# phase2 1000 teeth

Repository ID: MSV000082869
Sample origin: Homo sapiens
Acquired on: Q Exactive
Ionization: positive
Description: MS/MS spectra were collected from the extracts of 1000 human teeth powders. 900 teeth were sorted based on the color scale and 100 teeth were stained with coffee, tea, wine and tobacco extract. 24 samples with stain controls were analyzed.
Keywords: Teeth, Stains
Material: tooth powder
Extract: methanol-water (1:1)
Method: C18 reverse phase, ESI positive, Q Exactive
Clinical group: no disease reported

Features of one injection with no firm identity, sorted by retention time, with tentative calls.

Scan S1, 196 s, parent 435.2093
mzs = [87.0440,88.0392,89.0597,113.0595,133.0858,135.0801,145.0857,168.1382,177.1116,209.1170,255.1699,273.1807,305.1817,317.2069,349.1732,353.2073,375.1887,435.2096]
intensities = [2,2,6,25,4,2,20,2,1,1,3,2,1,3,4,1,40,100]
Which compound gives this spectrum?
Ion C20H32N2NaO7+, likely [M+Na]+ of C20H32N2O7; structure open. Another ion of the same compound would help confirm this.
Peak assignments: m/z 87.0440 C4H7O2+ | m/z 88.0392 C3H6NO2+ | m/z 89.0597 C4H9O2+ | m/z 113.0595 C6H9O2+ | m/z 133.0858 C6H13O3+ | m/z 145.0857 C7H13O3+ | m/z 168.1382 C10H18NO+ | m/z 255.1699 C13H23N2O3+ | m/z 349.1732 C16H26N2NaO5+ loss of C4H6O2 | m/z 375.1887 C18H28N2NaO5+ loss of C2H4O2 | m/z 435.2096 C20H32N2NaO7+ precursor

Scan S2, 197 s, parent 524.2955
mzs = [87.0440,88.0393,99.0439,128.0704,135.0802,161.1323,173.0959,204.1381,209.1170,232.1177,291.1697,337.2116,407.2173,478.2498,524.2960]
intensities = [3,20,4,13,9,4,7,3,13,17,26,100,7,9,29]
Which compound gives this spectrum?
Tentative composition C26H42N3O8+.
Peak assignments: m/z 88.0393 C3H6NO2+ | m/z 128.0704 C6H10NO2+ | m/z 135.0802 C9H11O+ | m/z 173.0959 C12H13O+ | m/z 209.1170 C12H17O3+ | m/z 232.1177 C10H18NO5+ | m/z 291.1697 C16H23N2O3+ | m/z 337.2116 C18H29N2O4+ | m/z 407.2173 C21H31N2O6+ | m/z 524.2960 C26H42N3O8+ precursor

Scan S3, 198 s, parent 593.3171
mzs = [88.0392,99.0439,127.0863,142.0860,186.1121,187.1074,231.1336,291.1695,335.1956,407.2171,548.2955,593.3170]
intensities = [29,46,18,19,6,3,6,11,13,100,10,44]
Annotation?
Small ions: 142.0860 C7H12NO2+, 127.0863 C6H11N2O+, 99.0439 C5H7O2+, 88.0392 C3H6NO2+. Ranked ion formulas (unconfirmed): C29H45N4O9+ (score 0.08, explains 100%). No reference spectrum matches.
